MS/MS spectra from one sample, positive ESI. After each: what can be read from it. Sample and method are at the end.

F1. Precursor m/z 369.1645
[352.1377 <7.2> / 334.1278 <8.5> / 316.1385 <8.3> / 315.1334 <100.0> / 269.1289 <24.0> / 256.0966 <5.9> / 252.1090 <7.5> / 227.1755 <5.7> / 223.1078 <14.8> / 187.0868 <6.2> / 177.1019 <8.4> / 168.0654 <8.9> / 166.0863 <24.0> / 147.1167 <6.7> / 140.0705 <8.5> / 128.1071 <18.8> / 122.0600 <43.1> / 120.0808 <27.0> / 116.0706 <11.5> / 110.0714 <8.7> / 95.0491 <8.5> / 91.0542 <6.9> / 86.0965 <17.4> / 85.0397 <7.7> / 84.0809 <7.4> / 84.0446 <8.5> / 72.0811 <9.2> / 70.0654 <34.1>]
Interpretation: Best ion formula, uncertain: C17H25N2O7+. This spectrum alone may not be enough to confirm it. (p = 0.51). Eluted at 1.9 min.
Assigned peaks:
- 352.1377 C17H22NO7+ loss of NH3
- 334.1278 C17H20NO6+ loss of H2O + NH3
- 315.1334 C17H19N2O4+ loss of 3 H2O
- 269.1289 C16H17N2O2+ loss of CH8O5
- 256.0966 C15H14NO3+ loss of C2H11NO4
- 223.1078 C11H15N2O3+ loss of C6H10O4
- 187.0868 C11H11N2O+ loss of C6H14O6
- 177.1019 C10H13N2O+ loss of C7H12O6
- 168.0654 C8H10NO3+
- 166.0863 C9H12NO2+
- 147.1167 C11H15+
- 140.0705 C7H10NO2+
- 128.1071 C7H14NO+
- 122.0600 C7H8NO+
- 120.0808 C8H10N+
- 116.0706 C5H10NO2+
- 95.0491 C6H7O+
- 91.0542 C7H7+
- 86.0965 C5H12N+
- 85.0397 C3H5N2O+
- 84.0809 C5H10N+
- 84.0446 C4H6NO+
- 72.0811 C4H10N+
- 70.0654 C4H8N+

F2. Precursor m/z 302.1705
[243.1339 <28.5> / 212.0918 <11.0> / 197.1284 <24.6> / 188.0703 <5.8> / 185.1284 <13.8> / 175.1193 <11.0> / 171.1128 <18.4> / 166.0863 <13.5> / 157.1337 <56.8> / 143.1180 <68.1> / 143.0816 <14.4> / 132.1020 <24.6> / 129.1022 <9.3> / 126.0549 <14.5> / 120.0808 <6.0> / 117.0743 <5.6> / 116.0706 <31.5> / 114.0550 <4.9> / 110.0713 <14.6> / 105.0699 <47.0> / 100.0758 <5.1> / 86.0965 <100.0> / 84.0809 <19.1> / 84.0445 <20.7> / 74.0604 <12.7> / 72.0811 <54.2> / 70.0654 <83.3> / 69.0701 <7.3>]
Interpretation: C13H24N3O5+; most likely C13H23N3O5 as [M+H]+. No structure assigned. (p = 0.74). Eluted at 2.0 min.
Assigned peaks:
- 243.1339 C11H19N2O4+ loss of C2H5NO
- 212.0918 C10H14NO4+ loss of C3H10N2O
- 197.1284 C10H17N2O2+ loss of C3H7NO3
- 188.0703 C11H10NO2+ loss of C2H14N2O3
- 185.1284 C9H17N2O2+ loss of C4H7NO3
- 171.1128 C8H15N2O2+ loss of C5H9NO3
- 166.0863 C9H12NO2+ loss of C4H12N2O3
- 157.1337 C8H17N2O+ loss of C5H7NO4
- 143.1180 C7H15N2O+ loss of C6H9NO4
- 143.0816 C6H11N2O2+ loss of C7H13NO3
- 132.1020 C6H14NO2+ loss of C7H10N2O3
- 129.1022 C6H13N2O+ loss of C7H11NO4
- 126.0549 C6H8NO2+ loss of C7H16N2O3
- 120.0808 C8H10N+ loss of C5H14N2O5
- 116.0706 C5H10NO2+ loss of C8H14N2O3
- 114.0550 C5H8NO2+ loss of C8H16N2O3
- 110.0713 C5H8N3+ loss of C8H16O5
- 105.0699 C8H9+ loss of C5H15N3O5
- 100.0758 C5H10NO+
- 86.0965 C5H12N+
- 84.0809 C5H10N+
- 84.0445 C4H6NO+
- 74.0604 C3H8NO+
- 72.0811 C4H10N+
- 70.0654 C4H8N+
- 69.0701 C5H9+

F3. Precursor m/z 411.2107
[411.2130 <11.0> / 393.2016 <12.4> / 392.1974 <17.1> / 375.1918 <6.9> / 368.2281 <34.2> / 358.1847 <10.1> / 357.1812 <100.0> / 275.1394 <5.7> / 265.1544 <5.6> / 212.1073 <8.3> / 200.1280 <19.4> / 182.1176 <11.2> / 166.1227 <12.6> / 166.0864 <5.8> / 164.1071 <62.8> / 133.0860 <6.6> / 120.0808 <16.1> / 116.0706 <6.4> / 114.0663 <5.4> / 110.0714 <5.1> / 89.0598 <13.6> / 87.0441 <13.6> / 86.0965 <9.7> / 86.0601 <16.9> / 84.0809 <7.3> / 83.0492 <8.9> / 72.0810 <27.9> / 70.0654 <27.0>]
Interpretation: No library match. Formula: undetermined. Neutral losses: H2O to 393.2016. Small ions: 166.1227 C10H16NO+, 164.1071 C10H14NO+, 120.0808 C8H10N+, 116.0706 C5H10NO2+, 114.0663 C4H8N3O+, 110.0714 C5H8N3+, 89.0598 C4H9O2+, 87.0441 C4H7O2+, 86.0965 C5H12N+, 86.0601 C4H8NO+, 84.0809 C5H10N+, 83.0492 C5H7O+, 72.0810 C4H10N+, 70.0654 C4H8N+. Commonly read as 120.0808 (phenylalanine immonium), 70.0654 (proline immonium), though other structures fit. Eluted at 2.2 min.

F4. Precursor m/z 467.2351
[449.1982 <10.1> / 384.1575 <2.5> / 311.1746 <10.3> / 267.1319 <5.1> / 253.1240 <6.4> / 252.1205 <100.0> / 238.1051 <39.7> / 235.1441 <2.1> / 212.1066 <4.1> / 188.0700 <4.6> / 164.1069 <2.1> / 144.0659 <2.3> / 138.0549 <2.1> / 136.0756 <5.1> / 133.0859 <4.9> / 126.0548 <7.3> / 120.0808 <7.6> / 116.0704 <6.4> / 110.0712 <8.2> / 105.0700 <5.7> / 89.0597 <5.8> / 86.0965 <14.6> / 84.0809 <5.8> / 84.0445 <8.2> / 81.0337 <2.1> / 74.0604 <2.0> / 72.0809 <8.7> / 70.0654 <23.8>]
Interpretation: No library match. Ranked ion formulas (unconfirmed): C18H35N4O10+ 0.10. Small ions: 136.0756 C8H10NO+, 126.0548 C6H8NO2+, 120.0808 C8H10N+, 116.0704 C5H10NO2+, 110.0712 C5H8N3+, 105.0700 C8H9+, 89.0597 C4H9O2+, 86.0965 C5H12N+, 84.0809 C5H10N+, 84.0445 C4H6NO+, 72.0809 C4H10N+, 70.0654 C4H8N+. Commonly read as 70.0654 (proline immonium), though other structures fit. Eluted at 1.8 min.

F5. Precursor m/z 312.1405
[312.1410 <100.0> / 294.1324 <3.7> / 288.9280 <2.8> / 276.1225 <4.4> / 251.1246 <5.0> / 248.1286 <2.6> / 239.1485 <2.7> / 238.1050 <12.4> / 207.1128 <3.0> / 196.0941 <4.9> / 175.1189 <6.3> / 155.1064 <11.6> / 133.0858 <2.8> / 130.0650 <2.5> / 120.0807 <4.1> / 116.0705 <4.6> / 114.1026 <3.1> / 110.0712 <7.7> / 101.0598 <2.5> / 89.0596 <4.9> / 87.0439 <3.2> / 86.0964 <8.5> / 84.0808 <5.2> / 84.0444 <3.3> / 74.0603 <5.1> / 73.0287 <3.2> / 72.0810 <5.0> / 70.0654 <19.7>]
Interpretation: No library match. Ranked ion formulas (unconfirmed): C10H22N3O8+ 0.52. Top candidate: [M+H]+ of C10H21N3O8. If C10H22N3O8+: fragment formulas: 251.1246 C9H19N2O6+, 155.1064 C9H15O2+, 130.0650 C9H8N+, 120.0807 C8H10N+, 116.0705 C5H10NO2+, 114.1026 C5H12N3+, 110.0712 C5H8N3+, 101.0598 C5H9O2+, 89.0596 C4H9O2+, 87.0439 C4H7O2+, 86.0964 C5H12N+, 84.0808 C5H10N+, 84.0444 C4H6NO+, 74.0603 C3H8NO+, 73.0287 C3H5O2+, 72.0810 C4H10N+, 70.0654 C4H8N+. Eluted at 1.7 min.

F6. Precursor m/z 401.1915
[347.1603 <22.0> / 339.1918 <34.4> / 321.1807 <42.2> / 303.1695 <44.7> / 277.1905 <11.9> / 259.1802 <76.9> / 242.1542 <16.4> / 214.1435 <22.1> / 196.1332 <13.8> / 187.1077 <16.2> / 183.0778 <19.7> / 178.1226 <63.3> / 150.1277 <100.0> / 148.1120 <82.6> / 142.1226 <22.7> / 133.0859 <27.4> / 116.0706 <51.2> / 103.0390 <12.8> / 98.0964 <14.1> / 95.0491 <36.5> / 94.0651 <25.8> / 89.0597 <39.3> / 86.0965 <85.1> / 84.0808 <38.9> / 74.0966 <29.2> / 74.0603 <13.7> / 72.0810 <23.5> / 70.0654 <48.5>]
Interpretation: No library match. Ranked ion formulas (unconfirmed): C18H29N2O8+ 0.86. Top candidate: [M+H]+ of C18H28N2O8. If C18H29N2O8+: fragment formulas: 347.1603 C18H23N2O5+, 339.1918 C17H27N2O5+, 321.1807 C17H25N2O4+, 303.1695 C17H23N2O3+, 277.1905 C16H25N2O2+, 259.1802 C16H23N2O+, 242.1542 C16H20NO+, 214.1435 C11H20NO3+, 196.1332 C11H18NO2+, 187.1077 C8H15N2O3+, 178.1226 C11H16NO+, 150.1277 C10H16N+, 148.1120 C10H14N+, 142.1226 C8H16NO+, 116.0706 C5H10NO2+, 103.0390 C4H7O3+, 98.0964 C6H12N+, 95.0491 C6H7O+, 94.0651 C6H8N+, 89.0597 C4H9O2+, 86.0965 C5H12N+, 84.0808 C5H10N+, 74.0966 C4H12N+, 74.0603 C3H8NO+, 72.0810 C4H10N+, 70.0654 C4H8N+. Neutral losses: 3 H2O to 347.1603. Eluted at 2.1 min.

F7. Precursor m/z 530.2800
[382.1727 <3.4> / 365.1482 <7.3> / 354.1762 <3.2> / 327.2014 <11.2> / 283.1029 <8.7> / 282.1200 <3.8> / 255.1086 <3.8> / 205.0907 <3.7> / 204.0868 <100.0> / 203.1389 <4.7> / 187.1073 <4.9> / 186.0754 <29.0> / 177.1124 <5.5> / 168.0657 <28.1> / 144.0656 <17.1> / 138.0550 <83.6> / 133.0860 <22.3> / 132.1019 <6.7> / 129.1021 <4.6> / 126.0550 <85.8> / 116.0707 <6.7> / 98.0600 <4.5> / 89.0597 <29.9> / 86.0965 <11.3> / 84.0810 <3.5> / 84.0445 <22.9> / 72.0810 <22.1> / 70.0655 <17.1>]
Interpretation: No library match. Formula: undetermined. Neutral losses: C8H13NO5 to 327.2014. Small ions: 168.0657 C8H10NO3+, 144.0656 C6H10NO3+, 138.0550 C7H8NO2+, 132.1019 C6H14NO2+, 126.0550 C6H8NO2+, 116.0707 C5H10NO2+, 89.0597 C4H9O2+, 86.0965 C5H12N+, 84.0445 C4H6NO+, 72.0810 C4H10N+, 70.0655 C4H8N+. Commonly read as 89.0597 (polyethylene glycol unit), 84.0445 (glutamate or glutamine fragment), 70.0655 (proline immonium), though other structures fit. Eluted at 2.1 min.

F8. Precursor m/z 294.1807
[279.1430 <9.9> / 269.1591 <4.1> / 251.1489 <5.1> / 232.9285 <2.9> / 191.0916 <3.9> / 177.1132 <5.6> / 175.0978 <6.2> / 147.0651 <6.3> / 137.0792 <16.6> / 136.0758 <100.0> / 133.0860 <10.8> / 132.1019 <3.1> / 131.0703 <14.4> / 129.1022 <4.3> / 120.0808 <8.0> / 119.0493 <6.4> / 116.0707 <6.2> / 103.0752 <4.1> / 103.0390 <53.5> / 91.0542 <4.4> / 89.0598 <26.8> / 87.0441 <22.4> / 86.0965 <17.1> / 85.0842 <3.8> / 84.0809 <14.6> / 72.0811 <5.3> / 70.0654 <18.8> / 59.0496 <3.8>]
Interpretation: C15H24N3O3+; most likely C15H23N3O3 as [M+H]+. No structure assigned. Class: Carboxylic acids and derivatives. (p = 0.84). Eluted at 2.0 min.
Structure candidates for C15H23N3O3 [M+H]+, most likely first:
- 0.05 CC(C)CC(NC(=O)C(N)Cc1ccc(O)cc1)C(N)=O (in silico)
- 0.04 CC(C)CC(N)C(=O)NC(Cc1ccc(O)cc1)C(N)=O
- 0.04 CCC(C)C(NC(=O)C(N)Cc1ccc(O)cc1)C(N)=O (in silico)
- 0.87 other
Assigned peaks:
- 136.0758 C8H10NO+ loss of C7H14N2O2
- 131.0703 C6H11O3+ loss of C9H13N3
- 129.1022 C6H13N2O+ loss of C9H11NO2
- 120.0808 C8H10N+ loss of C7H14N2O3
- 119.0493 C8H7O+ loss of C7H17N3O2
- 116.0707 C5H10NO2+ loss of C10H14N2O
- 103.0752 C5H11O2+ loss of C10H13N3O
- 103.0390 C4H7O3+ loss of C11H17N3
- 91.0542 C7H7+
- 87.0441 C4H7O2+
- 86.0965 C5H12N+
- 84.0809 C5H10N+
- 72.0811 C4H10N+
- 70.0654 C4H8N+

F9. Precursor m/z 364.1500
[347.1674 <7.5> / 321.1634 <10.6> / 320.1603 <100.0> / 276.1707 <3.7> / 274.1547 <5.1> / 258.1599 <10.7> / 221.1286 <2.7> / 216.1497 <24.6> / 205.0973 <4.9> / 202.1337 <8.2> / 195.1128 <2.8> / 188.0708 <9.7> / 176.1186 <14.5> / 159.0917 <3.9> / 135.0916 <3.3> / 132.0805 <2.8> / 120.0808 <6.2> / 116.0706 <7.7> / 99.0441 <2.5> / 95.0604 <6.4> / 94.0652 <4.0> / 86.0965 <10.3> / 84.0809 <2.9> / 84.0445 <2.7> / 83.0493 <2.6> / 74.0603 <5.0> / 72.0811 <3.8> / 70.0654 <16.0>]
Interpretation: Best ion formula, uncertain: C17H22N3O6+. (p = 0.59). Eluted at 2.2 min.
Structure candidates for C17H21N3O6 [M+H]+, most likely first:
- 0.38 O=C(CNC(=O)OCc1ccccc1)NCC(=O)N1CCCC1C(=O)O
- 0.04 O=C(O)CNC(=O)C1CCCN1C(=O)CNC(=O)OCc1ccccc1
- 0.58 other
Assigned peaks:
- 320.1603 C16H22N3O4+ loss of CO2
- 274.1547 C15H20N3O2+ loss of C2H2O4
- 258.1599 C15H20N3O+ loss of C2H2O5
- 216.1497 C13H18N3+ loss of C4H4O6
- 205.0973 C11H13N2O2+ loss of C6H9NO4
- 202.1337 C12H16N3+ loss of C5H6O6
- 188.0708 C11H10NO2+ loss of C6H12N2O4
- 176.1186 C10H14N3+ loss of C7H8O6
- 120.0808 C8H10N+
- 116.0706 C5H10NO2+
- 95.0604 C5H7N2+
- 94.0652 C6H8N+
- 86.0965 C5H12N+
- 74.0603 C3H8NO+
- 70.0654 C4H8N+

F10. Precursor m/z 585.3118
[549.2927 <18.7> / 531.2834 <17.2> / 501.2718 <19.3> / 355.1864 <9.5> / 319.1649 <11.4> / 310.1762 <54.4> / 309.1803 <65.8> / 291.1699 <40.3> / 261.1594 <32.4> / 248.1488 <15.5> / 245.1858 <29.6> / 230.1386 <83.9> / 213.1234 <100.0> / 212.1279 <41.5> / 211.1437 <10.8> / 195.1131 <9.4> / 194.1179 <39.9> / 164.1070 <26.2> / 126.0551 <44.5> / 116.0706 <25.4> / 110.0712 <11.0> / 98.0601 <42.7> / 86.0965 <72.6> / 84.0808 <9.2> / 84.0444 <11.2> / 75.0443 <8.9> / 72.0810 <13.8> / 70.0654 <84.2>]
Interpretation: C27H45N4O10+; most likely C27H44N4O10 as [M+H]+. No structure assigned. (p = 0.85). Eluted at 2.1 min.
Structure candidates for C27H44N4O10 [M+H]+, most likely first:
- 0.11 CC(C)CC(NCC(=O)C(O)C(O)C(O)CO)C(=O)N1CCCC1C(=O)N1CCCC1C(=O)N1CCCC1C(=O)O (in silico)
- 0.03 CCC(C)C(NCC(=O)C(O)C(O)C(O)CO)C(=O)N1CCCC1C(=O)N1CCCC1C(=O)N1CCCC1C(=O)O (in silico)
- 0.86 other
Assigned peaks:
- 549.2927 C27H41N4O8+ loss of 2 H2O
- 531.2834 C27H39N4O7+ loss of 3 H2O
- 355.1864 C17H27N2O6+
- 319.1649 C17H23N2O4+
- 310.1762 C15H24N3O4+
- 309.1803 C16H25N2O4+
- 291.1699 C16H23N2O3+
- 261.1594 C15H21N2O2+
- 248.1488 C11H22NO5+
- 245.1858 C12H25N2O3+
- 230.1386 C11H20NO4+
- 213.1234 C10H17N2O3+
- 212.1279 C11H18NO3+
- 211.1437 C11H19N2O2+
- 195.1131 C10H15N2O2+
- 194.1179 C11H16NO2+
- 164.1070 C10H14NO+
- 126.0551 C6H8NO2+
- 116.0706 C5H10NO2+
- 110.0712 C5H8N3+
- 98.0601 C5H8NO+
- 86.0965 C5H12N+
- 84.0808 C5H10N+
- 84.0444 C4H6NO+
- 75.0443 C3H7O2+
- 72.0810 C4H10N+
- 70.0654 C4H8N+

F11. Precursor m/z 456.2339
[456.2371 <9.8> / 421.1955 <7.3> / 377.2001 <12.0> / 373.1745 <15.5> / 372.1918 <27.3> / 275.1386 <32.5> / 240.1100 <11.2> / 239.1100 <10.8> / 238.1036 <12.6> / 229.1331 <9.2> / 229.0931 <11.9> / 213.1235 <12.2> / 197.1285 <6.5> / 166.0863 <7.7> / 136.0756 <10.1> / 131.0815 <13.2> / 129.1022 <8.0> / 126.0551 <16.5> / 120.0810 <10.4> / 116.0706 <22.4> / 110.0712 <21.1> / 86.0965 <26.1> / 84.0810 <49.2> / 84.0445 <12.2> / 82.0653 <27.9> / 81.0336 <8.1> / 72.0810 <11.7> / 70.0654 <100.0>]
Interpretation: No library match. Ranked ion formulas (unconfirmed): C21H34N3O8+ 0.79. Top candidate: [M+H]+ of C21H33N3O8. If C21H34N3O8+: assigned ions: 421.1955 C21H29N2O7+, 373.1745 C20H25N2O5+, 372.1918 C20H26N3O4+, 275.1386 C15H19N2O3+, 238.1036 C7H16N3O6+, 229.1331 C14H17N2O+, 213.1235 C10H17N2O3+, 197.1285 C10H17N2O2+, 166.0863 C9H12NO2+, 136.0756 C8H10NO+, 131.0815 C5H11N2O2+, 129.1022 C6H13N2O+, 126.0551 C6H8NO2+, 120.0810 C8H10N+, 116.0706 C5H10NO2+, 110.0712 C5H8N3+, 86.0965 C5H12N+, 84.0810 C5H10N+, 84.0445 C4H6NO+, 82.0653 C5H8N+, 81.0336 C5H5O+, 72.0810 C4H10N+, 70.0654 C4H8N+. Eluted at 1.8 min.

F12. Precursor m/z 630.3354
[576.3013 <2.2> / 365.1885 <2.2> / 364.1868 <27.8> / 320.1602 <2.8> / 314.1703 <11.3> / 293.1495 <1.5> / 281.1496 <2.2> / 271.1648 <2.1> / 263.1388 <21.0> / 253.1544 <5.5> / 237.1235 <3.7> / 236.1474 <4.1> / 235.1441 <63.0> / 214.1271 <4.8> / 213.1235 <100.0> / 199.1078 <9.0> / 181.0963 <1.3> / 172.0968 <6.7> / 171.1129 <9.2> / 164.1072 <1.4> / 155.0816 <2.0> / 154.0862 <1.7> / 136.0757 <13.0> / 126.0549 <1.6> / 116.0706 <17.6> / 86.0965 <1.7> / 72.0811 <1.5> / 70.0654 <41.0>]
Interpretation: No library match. Formula: undetermined. Small ions: 172.0968 C8H14NO3+, 171.1129 C8H15N2O2+, 136.0757 C8H10NO+, 116.0706 C5H10NO2+, 70.0654 C4H8N+. Commonly read as 70.0654 (proline immonium), though other structures fit. Eluted at 2.2 min.

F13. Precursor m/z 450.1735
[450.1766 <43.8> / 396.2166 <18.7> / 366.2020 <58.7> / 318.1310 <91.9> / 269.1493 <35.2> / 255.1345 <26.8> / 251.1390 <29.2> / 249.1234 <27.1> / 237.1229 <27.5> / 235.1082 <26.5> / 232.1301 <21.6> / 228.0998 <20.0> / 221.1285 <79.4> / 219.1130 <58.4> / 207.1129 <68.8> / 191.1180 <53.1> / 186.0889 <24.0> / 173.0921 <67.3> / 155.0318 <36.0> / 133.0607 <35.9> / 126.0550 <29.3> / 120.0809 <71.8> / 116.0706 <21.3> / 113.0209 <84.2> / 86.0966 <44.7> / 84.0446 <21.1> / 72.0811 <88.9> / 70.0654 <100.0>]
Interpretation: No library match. Ranked ion formulas (unconfirmed): C18H24N7O7+ 0.10. Neutral losses: C5H8O4 to 318.1310. Small ions: 173.0921 C7H13N2O3+, 126.0550 C6H8NO2+, 120.0809 C8H10N+, 116.0706 C5H10NO2+, 86.0966 C5H12N+, 84.0446 C4H6NO+, 72.0811 C4H10N+, 70.0654 C4H8N+. Commonly read as 120.0809 (phenylalanine immonium), 86.0966 (leucine or isoleucine immonium), 84.0446 (glutamate or glutamine fragment), though other structures fit. Eluted at 1.8 min.

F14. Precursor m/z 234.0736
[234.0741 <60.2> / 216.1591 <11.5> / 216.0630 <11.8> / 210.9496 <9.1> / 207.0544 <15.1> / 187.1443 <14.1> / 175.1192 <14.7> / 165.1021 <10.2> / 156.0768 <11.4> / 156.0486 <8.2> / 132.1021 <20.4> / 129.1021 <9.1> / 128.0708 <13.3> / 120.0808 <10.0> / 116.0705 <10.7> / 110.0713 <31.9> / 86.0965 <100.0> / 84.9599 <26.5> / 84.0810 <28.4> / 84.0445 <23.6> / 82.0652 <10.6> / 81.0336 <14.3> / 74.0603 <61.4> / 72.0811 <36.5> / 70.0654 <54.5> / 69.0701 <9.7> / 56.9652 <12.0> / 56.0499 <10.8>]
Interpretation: Best ion formula, uncertain: C10H13NNaO4+. (p = 0.82). Eluted at 1.8 min.
Assigned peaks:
- 234.0741 C10H13NNaO4+ (precursor)
- 216.0630 C10H11NNaO3+ loss of H2O
- 128.0708 C6H10NO2+ loss of C4H3NaO2
- 120.0808 C8H10N+ loss of C2H3NaO4
- 116.0705 C5H10NO2+ loss of C5H3NaO2
- 84.0810 C5H10N+ loss of C5H3NaO4
- 84.0445 C4H6NO+ loss of C6H7NaO3
- 82.0652 C5H8N+ loss of C5H5NaO4
- 81.0336 C5H5O+ loss of C5H8NNaO3
- 74.0603 C3H8NO+ loss of C7H5NaO3
- 72.0811 C4H10N+ loss of C6H3NaO4
- 70.0654 C4H8N+ loss of C6H5NaO4
- 69.0701 C5H9+ loss of C5H4NNaO4
- 56.0499 C3H6N+ loss of C7H7NaO4

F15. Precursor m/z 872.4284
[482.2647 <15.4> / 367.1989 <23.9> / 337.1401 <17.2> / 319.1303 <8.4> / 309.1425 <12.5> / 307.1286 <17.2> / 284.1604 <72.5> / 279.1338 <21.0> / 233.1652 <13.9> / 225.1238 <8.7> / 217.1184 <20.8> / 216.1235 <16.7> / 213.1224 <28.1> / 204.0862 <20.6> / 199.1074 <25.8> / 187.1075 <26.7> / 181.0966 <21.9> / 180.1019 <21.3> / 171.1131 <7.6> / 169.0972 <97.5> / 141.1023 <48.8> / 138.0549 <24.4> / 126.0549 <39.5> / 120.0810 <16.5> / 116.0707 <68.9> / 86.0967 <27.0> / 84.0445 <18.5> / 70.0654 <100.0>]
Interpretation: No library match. Formula: undetermined. Small ions: 171.1131 C8H15N2O2+, 169.0972 C8H13N2O2+, 141.1023 C7H13N2O+, 138.0549 C7H8NO2+, 126.0549 C6H8NO2+, 120.0810 C8H10N+, 116.0707 C5H10NO2+, 86.0967 C5H12N+, 84.0445 C4H6NO+, 70.0654 C4H8N+. Commonly read as 120.0810 (phenylalanine immonium), 86.0967 (leucine or isoleucine immonium), 84.0445 (glutamate or glutamine fragment), though other structures fit. Eluted at 2.3 min.

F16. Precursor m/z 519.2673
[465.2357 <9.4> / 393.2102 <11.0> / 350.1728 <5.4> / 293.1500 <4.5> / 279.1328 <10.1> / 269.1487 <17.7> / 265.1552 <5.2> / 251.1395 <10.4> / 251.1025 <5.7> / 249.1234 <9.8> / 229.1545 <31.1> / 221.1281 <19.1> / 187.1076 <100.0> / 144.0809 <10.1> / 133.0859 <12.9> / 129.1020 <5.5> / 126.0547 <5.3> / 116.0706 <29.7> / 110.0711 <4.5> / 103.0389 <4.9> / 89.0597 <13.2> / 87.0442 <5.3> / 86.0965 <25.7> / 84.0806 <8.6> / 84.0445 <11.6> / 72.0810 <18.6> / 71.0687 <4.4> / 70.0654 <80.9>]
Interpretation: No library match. Ranked ion formulas (unconfirmed): C25H40N2NaO8+ 0.16. Small ions: 144.0809 C10H10N+, 116.0706 C5H10NO2+, 89.0597 C4H9O2+, 87.0442 C4H7O2+, 86.0965 C5H12N+, 84.0806 C5H10N+, 84.0445 C4H6NO+, 72.0810 C4H10N+, 70.0654 C4H8N+. Commonly read as 86.0965 (leucine or isoleucine immonium), 70.0654 (proline immonium), though other structures fit. Eluted at 1.7 min.

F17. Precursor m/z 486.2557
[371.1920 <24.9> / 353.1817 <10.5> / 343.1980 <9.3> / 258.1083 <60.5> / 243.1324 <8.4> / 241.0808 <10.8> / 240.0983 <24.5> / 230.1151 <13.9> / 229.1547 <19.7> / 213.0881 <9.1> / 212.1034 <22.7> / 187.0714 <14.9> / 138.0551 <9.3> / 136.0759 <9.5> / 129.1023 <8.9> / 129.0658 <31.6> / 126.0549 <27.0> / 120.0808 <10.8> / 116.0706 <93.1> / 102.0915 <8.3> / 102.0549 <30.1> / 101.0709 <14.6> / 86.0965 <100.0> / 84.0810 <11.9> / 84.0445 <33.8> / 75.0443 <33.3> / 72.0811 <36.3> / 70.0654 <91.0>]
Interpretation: Best ion formula, uncertain: C21H36N5O8+. Class: Carboxylic acids and derivatives. (p = 0.83). Eluted at 2.3 min.
Assigned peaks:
- 371.1920 C16H27N4O6+ loss of C5H9NO2
- 353.1817 C16H25N4O5+ loss of C5H11NO3
- 343.1980 C15H27N4O5+ loss of C6H9NO3
- 258.1083 C10H16N3O5+
- 240.0983 C10H14N3O4+
- 229.1547 C11H21N2O3+
- 212.1034 C9H14N3O3+
- 187.0714 C7H11N2O4+
- 138.0551 C7H8NO2+
- 136.0759 C8H10NO+
- 129.1023 C6H13N2O+
- 129.0658 C5H9N2O2+
- 126.0549 C6H8NO2+
- 120.0808 C8H10N+
- 116.0706 C5H10NO2+
- 102.0915 C5H12NO+
- 102.0549 C4H8NO2+
- 101.0709 C4H9N2O+
- 86.0965 C5H12N+
- 84.0810 C5H10N+
- 84.0445 C4H6NO+
- 75.0443 C3H7O2+
- 72.0811 C4H10N+
- 70.0654 C4H8N+

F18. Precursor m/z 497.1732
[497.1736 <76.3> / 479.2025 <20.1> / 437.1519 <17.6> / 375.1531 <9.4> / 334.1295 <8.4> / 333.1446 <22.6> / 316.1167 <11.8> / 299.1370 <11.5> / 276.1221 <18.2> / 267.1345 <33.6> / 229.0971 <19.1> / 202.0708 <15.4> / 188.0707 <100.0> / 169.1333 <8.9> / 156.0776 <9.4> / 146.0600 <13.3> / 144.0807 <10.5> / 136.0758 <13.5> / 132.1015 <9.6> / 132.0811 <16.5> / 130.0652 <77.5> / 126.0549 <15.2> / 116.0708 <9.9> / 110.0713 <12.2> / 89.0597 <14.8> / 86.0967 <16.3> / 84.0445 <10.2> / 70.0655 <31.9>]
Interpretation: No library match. Ranked ion formulas (unconfirmed): C26H29N2O6S+ 0.18. Neutral losses: C2H4O2 to 437.1519. Small ions: 144.0807 C10H10N+, 136.0758 C8H10NO+, 132.0811 C9H10N+, 130.0652 C9H8N+, 126.0549 C6H8NO2+, 116.0708 C5H10NO2+, 110.0713 C5H8N3+, 89.0597 C4H9O2+, 86.0967 C5H12N+, 84.0445 C4H6NO+, 70.0655 C4H8N+. Commonly read as 130.0652 (indole methylene), 86.0967 (leucine or isoleucine immonium), 70.0655 (proline immonium), though other structures fit. Eluted at 1.9 min.

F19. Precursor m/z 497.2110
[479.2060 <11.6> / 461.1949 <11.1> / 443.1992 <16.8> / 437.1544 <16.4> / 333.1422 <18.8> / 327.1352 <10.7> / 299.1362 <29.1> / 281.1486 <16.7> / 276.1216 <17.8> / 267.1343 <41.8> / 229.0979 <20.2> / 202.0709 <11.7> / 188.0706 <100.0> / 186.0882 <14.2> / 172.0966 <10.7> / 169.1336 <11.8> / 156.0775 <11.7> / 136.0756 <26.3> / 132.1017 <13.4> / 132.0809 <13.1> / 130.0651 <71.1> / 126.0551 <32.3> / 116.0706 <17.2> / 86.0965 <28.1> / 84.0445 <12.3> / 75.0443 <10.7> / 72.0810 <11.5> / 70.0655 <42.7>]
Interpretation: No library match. Formula: undetermined. Small ions: 169.1336 C9H17N2O+, 136.0756 C8H10NO+, 132.1017 C6H14NO2+, 132.0809 C9H10N+, 130.0651 C9H8N+, 126.0551 C6H8NO2+, 116.0706 C5H10NO2+, 86.0965 C5H12N+, 84.0445 C4H6NO+, 75.0443 C3H7O2+, 72.0810 C4H10N+, 70.0655 C4H8N+. Commonly read as 136.0756 (tyrosine immonium), 130.0651 (indole methylene), 86.0965 (leucine or isoleucine immonium), though other structures fit. Eluted at 1.8 min.

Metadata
Sample origin: Homo sapiens
MS platform: Q Exactive
Study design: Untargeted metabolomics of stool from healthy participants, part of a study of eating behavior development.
This injection: clinical group: healthy; method: C18 RP-UHPLC, Q Exactive, positive mode; material: stool; extract: ethanol-water (9:1)
Dataset: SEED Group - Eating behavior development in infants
Tags: Metabolomics
